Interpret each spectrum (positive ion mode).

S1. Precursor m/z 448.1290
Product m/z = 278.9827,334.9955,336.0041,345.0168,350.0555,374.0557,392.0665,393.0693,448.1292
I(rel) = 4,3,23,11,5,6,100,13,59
Likely metal adduct ion. (p = 0.50). Elutes at 4.8 min.

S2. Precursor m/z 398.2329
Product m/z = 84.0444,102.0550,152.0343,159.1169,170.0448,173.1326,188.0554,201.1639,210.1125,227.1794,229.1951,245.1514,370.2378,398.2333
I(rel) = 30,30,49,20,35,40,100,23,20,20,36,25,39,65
Ion C24H32NO4+, likely [M+H]+ of C24H31NO4; structure open. Likely class: Pyrrolines. (p = 0.92). Elutes at 4.9 min.
Structure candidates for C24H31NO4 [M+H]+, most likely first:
- 0.15 Altercrasin E, CC=CC1C=C2C=CC3CC(C)CCC3C2(C)C(=O)C12C(=O)NC(C(C)O)C2=O
- 0.10 CC=CC=CC1C=CC2CC(C)C=CC2C1(C)C(O)=C1C(=O)NC(C(C)O)C1=O (in silico)
- 0.75 other
Peak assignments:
- 398.2333 precursor
- 370.2378 C23H32NO3+ (loss of CO)
- 229.1951 C17H25+ (loss of C7H7NO4)
- 227.1794 C17H23+ (loss of C7H9NO4)
- 210.1125 C11H16NO3+ (loss of C13H16O)
- 201.1639 C15H21+ (loss of C9H11NO4)
- 173.1326 C13H17+
- 170.0448 C7H8NO4+
- 159.1169 C12H15+
- 152.0343 C7H6NO3+
- 102.0550 C4H8NO2+
- 84.0444 C4H6NO+

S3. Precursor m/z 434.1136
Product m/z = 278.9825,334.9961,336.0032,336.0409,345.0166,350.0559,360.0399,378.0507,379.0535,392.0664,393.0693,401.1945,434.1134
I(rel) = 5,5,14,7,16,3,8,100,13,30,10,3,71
Losses from the precursor: C3H6 to 392.0664, C4H8 to 378.0507. Tentative formulas, best first: C17H26NO8P2+ (score 0.39, explains 71%). Elutes at 4.9 min.

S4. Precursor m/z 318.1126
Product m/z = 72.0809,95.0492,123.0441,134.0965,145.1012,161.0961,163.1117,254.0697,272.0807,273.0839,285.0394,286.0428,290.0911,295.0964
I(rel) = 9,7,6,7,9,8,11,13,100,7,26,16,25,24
By mass alone: 163.1117 C11H15O+, 134.0965 C9H12N+, 123.0441 C7H7O2+, 95.0492 C6H7O+, 72.0809 C4H10N+. Elutes at 4.9 min.

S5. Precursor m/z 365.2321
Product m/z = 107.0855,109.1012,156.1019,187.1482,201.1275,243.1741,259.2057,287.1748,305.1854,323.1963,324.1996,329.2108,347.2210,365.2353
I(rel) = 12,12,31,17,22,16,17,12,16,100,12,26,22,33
Ion C21H33O5+, likely [M+H]+ of C21H32O5; structure open. (p = 0.73). Elutes at 4.9 min.
Peak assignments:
- 365.2353 precursor
- 347.2210 C21H31O4+ (loss of H2O)
- 329.2108 C21H29O3+ (loss of 2 H2O)
- 259.2057 C18H27O+ (loss of C3H6O4)
- 243.1741 C17H23O+ (loss of C4H10O4)
- 201.1275 C14H17O+ (loss of C7H16O4)
- 187.1482 C14H19+ (loss of C7H14O5)
- 109.1012 C8H13+
- 107.0855 C8H11+

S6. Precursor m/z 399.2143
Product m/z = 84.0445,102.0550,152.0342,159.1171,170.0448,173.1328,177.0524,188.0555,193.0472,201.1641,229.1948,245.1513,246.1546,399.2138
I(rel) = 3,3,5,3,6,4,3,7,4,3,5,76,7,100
Ion C22H32NaO5+, likely [M+Na]+ of C22H32O5; structure open. (p = 0.76). Elutes at 5.0 min.
Peak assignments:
- 399.2138 precursor
- 245.1513 C14H22NaO2+ (loss of C8H10O3)
- 229.1948 C17H25+ (loss of C5H7NaO5)
- 201.1641 C15H21+ (loss of C7H11NaO5)
- 193.0472 C8H10NaO4+
- 173.1328 C13H17+

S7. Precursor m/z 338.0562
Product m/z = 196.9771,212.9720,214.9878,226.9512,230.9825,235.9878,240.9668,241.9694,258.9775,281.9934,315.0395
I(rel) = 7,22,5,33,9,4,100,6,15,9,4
Likely inorganic or metal-containing ion. (p = 0.80). Elutes at 5.0 min.

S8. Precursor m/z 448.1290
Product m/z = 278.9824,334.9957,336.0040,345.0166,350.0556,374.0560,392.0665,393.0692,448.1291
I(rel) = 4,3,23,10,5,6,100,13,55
Likely metal adduct ion. (p = 0.50). Elutes at 5.0 min.

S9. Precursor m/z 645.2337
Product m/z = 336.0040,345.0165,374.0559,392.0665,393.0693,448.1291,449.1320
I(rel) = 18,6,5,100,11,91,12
Ion formula probably C33H39O13+. The selected precursor is its M+2 isotope peak. Elutes at 5.0 min.

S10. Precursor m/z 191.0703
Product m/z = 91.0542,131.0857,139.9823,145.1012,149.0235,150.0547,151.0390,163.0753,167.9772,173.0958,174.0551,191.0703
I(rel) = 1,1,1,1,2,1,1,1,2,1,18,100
Reads as calcium adduct ion (CaC5H15N2O3+). This scan alone may not settle the call. (p = 0.73). Elutes at 5.0 min.

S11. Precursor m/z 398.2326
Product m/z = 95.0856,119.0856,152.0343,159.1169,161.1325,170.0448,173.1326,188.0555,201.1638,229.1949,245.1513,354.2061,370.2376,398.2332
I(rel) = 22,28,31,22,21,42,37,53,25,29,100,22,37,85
Ion C24H32NO4+, likely [M+H]+ of C24H31NO4; structure open. (p = 0.75). Elutes at 5.0 min.
Peak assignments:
- 398.2332 precursor
- 370.2376 C23H32NO3+ (loss of CO)
- 354.2061 C22H28NO3+ (loss of C2H4O)
- 229.1949 C17H25+ (loss of C7H7NO4)
- 201.1638 C15H21+ (loss of C9H11NO4)
- 173.1326 C13H17+
- 170.0448 C7H8NO4+
- 161.1325 C12H17+
- 159.1169 C12H15+
- 152.0343 C7H6NO3+
- 119.0856 C9H11+
- 95.0856 C7H11+

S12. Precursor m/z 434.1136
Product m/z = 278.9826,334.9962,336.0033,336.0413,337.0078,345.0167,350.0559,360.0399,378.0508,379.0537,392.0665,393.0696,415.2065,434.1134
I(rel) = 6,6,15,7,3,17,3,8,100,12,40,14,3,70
Losses from the precursor: C3H6 to 392.0665, C4H8 to 378.0508. Elutes at 5.0 min.

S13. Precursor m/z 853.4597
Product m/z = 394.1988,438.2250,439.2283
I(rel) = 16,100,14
Ion formula probably C48H66N2NaO10+. This ion alone may not settle the call. (p = 0.82). Elutes at 5.1 min.
Peak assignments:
- 438.2250 C24H33NNaO5+
- 394.1988 C22H29NNaO4+

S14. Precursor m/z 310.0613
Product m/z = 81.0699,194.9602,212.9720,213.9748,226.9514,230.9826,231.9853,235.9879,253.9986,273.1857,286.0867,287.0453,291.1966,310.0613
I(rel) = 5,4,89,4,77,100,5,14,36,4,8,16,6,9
Likely inorganic or metal-containing ion. (p = 0.80). Elutes at 5.1 min.

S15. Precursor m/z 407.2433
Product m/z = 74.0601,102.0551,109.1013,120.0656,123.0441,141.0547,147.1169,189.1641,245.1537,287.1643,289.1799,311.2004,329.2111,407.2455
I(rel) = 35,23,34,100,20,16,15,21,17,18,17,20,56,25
Ion C23H35O6+, likely [M+H]+ of C23H34O6; structure open. (p = 0.96). Elutes at 5.1 min.
Peak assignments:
- 407.2455 precursor
- 329.2111 C21H29O3+ (loss of C2H6O3)
- 311.2004 C21H27O2+ (loss of C2H8O4)
- 289.1799 C18H25O3+ (loss of C5H10O3)
- 287.1643 C18H23O3+ (loss of C5H12O3)
- 245.1537 C16H21O2+ (loss of C7H14O4)
- 189.1641 C14H21+
- 147.1169 C11H15+
- 141.0547 C7H9O3+
- 123.0441 C7H7O2+
- 109.1013 C8H13+

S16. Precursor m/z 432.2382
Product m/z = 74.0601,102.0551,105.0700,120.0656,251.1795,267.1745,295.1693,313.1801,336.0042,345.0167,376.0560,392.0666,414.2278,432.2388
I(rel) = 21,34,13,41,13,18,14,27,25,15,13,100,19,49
Ion formula probably C24H34NO6+. (p = 0.77). Elutes at 5.1 min.
Peak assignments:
- 432.2388 precursor
- 414.2278 C24H32NO5+ (loss of H2O)
- 313.1801 C20H25O3+ (loss of C4H9NO3)
- 295.1693 C20H23O2+ (loss of C4H11NO4)
- 267.1745 C19H23O+ (loss of C5H11NO5)
- 251.1795 C19H23+ (loss of C5H11NO6)
- 120.0656 C4H10NO3+
- 105.0700 C8H9+
- 102.0551 C4H8NO2+
- 74.0601 C3H8NO+

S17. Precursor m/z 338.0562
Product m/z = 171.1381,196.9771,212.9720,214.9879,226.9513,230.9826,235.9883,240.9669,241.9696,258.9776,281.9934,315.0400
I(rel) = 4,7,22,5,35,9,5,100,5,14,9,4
Likely inorganic or metal-containing ion. (p = 0.80). Elutes at 5.2 min.

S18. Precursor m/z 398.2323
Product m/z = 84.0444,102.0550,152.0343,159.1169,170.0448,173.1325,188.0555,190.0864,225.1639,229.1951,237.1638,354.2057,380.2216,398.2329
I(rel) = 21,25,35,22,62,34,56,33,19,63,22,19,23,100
Ion C24H32NO4+, likely [M+H]+ of C24H31NO4; structure open. Likely class: Pyrrolines. (p = 0.89). Elutes at 5.3 min.
Structure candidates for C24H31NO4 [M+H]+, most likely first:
- 0.15 Altercrasin E, CC=CC1C=C2C=CC3CC(C)CCC3C2(C)C(=O)C12C(=O)NC(C(C)O)C2=O
- 0.10 CC=CC=CC1C=CC2CC(C)C=CC2C1(C)C(O)=C1C(=O)NC(C(C)O)C1=O (in silico)
- 0.75 other
Peak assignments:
- 398.2329 precursor
- 380.2216 C24H30NO3+ (loss of H2O)
- 354.2057 C22H28NO3+ (loss of C2H4O)
- 237.1638 C18H21+ (loss of C6H11NO4)
- 229.1951 C17H25+ (loss of C7H7NO4)
- 225.1639 C17H21+ (loss of C7H11NO4)
- 190.0864 C11H12NO2+
- 173.1325 C13H17+
- 170.0448 C7H8NO4+
- 159.1169 C12H15+
- 152.0343 C7H6NO3+
- 102.0550 C4H8NO2+
- 84.0444 C4H6NO+

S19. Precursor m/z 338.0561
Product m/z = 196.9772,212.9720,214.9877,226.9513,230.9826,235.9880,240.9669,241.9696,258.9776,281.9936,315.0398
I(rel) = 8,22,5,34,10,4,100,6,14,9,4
Likely inorganic or metal-containing ion. (p = 0.80). Elutes at 5.4 min.

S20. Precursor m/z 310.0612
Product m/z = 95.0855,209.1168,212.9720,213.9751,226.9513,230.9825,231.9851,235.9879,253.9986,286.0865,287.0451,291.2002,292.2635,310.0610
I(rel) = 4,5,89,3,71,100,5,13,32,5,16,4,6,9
Likely inorganic or metal-containing ion. (p = 0.80). Elutes at 5.4 min.

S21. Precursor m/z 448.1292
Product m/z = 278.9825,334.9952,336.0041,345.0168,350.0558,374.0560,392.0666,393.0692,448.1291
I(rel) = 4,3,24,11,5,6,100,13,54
Likely metal adduct ion. (p = 0.50). Elutes at 5.4 min.

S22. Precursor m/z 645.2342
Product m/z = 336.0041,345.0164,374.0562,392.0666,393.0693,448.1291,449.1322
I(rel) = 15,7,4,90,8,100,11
Ion formula probably C33H39O13+. The selected precursor is its M+2 isotope peak. Elutes at 5.4 min.

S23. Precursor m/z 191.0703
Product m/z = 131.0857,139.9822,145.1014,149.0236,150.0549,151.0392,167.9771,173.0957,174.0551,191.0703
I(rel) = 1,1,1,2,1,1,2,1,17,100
The ion is C11H11O3+. This scan alone may not settle the call. Elutes at 5.4 min.

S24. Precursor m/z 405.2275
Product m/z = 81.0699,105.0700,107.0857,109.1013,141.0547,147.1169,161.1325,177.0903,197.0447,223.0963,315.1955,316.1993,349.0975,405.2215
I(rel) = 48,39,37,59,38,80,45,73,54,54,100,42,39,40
Ion C23H33O6+, likely [M+H]+ of C23H32O6; structure open. (p = 0.88). Elutes at 5.5 min.
Peak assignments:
- 315.1955 C20H27O3+ (loss of C3H6O3)
- 223.0963 C12H15O4+ (loss of C11H18O2)
- 197.0447 C9H9O5+
- 177.0903 C11H13O2+
- 161.1325 C12H17+
- 147.1169 C11H15+
- 141.0547 C7H9O3+
- 109.1013 C8H13+
- 107.0857 C8H11+
- 105.0700 C8H9+
- 81.0699 C6H9+

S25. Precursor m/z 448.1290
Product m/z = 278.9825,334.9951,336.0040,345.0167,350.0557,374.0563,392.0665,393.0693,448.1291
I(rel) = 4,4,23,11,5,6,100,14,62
Likely metal adduct ion. (p = 0.50). Elutes at 5.5 min.

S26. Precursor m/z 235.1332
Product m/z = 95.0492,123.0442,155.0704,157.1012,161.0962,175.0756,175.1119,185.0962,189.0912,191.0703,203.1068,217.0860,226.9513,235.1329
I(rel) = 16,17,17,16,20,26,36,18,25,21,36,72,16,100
The ion is C14H19O3+. (p = 0.98). Elutes at 5.6 min.
Structure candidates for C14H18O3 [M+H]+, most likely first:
- 0.33 COC12OC(=O)C=C1CCC1CCC2C=C1C
- 0.08 COC1=CC2(C)CC3(C)CCCC3(C1=O)C2=O
- 0.04 COC(=O)C1=CCCC2CC(C(C)=O)=CC12C
- 0.55 other
Peak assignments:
- 235.1329 precursor
- 203.1068 C13H15O2+ (loss of CH4O)
- 191.0703 C11H11O3+ (loss of C3H8)
- 189.0912 C12H13O2+ (loss of C2H6O)
- 185.0962 C13H13O+ (loss of CH6O2)
- 175.1119 C12H15O+ (loss of C2H4O2)
- 175.0756 C11H11O2+ (loss of C3H8O)
- 161.0962 C11H13O+ (loss of C3H6O2)
- 157.1012 C12H13+ (loss of C2H6O3)
- 155.0704 C8H11O3+ (loss of C6H8)
- 123.0442 C7H7O2+ (loss of C7H12O)
- 95.0492 C6H7O+ (loss of C8H12O2)

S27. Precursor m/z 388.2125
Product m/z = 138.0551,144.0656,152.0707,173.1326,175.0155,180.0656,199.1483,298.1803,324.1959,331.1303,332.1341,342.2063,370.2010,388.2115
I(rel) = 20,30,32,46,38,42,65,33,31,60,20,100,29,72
Ion C22H30NO5+, likely [M+H]+ of C22H29NO5; structure open. (p = 0.80). Elutes at 5.7 min.
Peak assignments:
- 388.2115 precursor
- 370.2010 C22H28NO4+ (loss of H2O)
- 342.2063 C21H28NO3+ (loss of CH2O2)
- 324.1959 C21H26NO2+ (loss of CH2O2 + H2O)
- 298.1803 C19H24NO2+ (loss of C3H6O3)
- 199.1483 C15H19+ (loss of C7H11NO5)
- 180.0656 C9H10NO3+
- 173.1326 C13H17+
- 152.0707 C8H10NO2+
- 144.0656 C6H10NO3+
- 138.0551 C7H8NO2+

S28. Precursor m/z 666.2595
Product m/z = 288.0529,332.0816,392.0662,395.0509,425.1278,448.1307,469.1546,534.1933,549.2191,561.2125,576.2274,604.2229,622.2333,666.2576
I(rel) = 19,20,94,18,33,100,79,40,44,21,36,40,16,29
Unknown. Elutes at 5.7 min.

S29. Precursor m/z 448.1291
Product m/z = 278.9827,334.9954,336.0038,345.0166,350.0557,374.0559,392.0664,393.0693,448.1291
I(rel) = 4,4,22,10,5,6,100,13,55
Likely metal adduct ion. (p = 0.50). Elutes at 5.7 min.

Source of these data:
Sample origin: Alternaria
MS platform: Q Exactive
Method: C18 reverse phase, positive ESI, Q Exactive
Time: 3 weeks
Extract: ethyl acetate
Material: fungal culture extract
Title: Chemical and Genetic Fungal Diversity
Repository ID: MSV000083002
